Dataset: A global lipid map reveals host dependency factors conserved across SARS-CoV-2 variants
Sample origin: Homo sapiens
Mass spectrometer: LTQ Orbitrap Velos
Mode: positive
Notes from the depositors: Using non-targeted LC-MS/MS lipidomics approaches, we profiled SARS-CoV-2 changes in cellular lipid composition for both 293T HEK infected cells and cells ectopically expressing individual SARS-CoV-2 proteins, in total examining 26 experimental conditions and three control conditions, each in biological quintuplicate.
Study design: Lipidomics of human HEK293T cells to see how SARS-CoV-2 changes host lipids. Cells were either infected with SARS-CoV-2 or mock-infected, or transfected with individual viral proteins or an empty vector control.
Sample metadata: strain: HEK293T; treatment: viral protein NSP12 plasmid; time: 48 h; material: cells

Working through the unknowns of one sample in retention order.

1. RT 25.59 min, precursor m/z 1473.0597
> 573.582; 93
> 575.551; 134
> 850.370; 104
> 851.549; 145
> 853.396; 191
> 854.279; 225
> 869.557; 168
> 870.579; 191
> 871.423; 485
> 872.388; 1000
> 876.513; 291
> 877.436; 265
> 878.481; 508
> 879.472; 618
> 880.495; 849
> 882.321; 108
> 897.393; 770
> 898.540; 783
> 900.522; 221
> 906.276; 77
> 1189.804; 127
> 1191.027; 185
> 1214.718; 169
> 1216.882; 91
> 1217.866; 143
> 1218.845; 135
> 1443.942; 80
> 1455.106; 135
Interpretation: Best ion formula, uncertain: C81H152NO17P2+. Much of the strong signal is not assigned to this ion.

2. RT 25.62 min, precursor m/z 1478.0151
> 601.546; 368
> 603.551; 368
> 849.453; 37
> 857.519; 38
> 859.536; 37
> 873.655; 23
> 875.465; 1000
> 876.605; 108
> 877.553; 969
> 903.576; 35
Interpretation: Best ion formula, uncertain: C81H148NaO17P2+. This scan alone may not settle the call. Much of the strong signal is not assigned to this ion.

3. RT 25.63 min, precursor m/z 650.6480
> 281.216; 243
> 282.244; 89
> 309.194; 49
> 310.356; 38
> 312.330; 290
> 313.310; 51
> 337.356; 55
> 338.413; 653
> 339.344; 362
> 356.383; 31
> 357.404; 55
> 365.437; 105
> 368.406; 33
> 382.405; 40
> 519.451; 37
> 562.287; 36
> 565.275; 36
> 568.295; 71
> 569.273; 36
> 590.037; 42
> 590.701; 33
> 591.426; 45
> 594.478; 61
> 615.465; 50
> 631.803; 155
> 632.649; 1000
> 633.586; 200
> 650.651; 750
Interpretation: Best ion formula, uncertain: C42H84NO3+. Much of the strong signal is not assigned to this ion.

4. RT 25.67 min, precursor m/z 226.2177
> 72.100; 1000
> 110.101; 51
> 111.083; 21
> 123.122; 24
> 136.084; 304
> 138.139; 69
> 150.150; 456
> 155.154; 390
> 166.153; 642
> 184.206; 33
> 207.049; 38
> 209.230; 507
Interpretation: Best ion formula, uncertain: C14H28NO+. This scan alone may not settle the call. Much of the strong signal is not assigned to this ion.

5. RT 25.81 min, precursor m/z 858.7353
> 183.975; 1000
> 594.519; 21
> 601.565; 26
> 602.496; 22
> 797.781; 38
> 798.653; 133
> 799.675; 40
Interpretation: Best ion formula, uncertain: C50H101NO7P+. This scan alone may not settle the call.

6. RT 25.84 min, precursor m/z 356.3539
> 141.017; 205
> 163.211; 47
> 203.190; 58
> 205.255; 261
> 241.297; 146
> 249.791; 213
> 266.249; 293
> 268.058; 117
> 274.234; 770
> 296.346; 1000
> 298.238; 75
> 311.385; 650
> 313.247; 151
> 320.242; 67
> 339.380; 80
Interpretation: Ion formula C22H46NO2+; adduct and structure open. Much of the strong signal is not assigned to this ion.

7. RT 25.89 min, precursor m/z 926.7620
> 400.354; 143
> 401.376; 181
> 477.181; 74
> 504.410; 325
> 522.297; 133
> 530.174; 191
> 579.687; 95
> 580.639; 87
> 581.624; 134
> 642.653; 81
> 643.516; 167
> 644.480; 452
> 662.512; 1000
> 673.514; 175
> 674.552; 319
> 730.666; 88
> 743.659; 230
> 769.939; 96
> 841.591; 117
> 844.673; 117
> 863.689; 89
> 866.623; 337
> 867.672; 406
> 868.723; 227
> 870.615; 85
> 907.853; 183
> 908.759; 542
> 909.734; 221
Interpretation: Best ion formula, uncertain: C54H105NO8P+. Another ion of the same compound would help confirm this.

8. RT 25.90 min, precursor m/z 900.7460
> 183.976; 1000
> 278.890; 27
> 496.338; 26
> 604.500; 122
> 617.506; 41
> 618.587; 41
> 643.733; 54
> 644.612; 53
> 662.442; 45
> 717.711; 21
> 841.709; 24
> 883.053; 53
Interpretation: Best ion formula, uncertain: C52H103NO8P+. This scan alone may not settle the call.
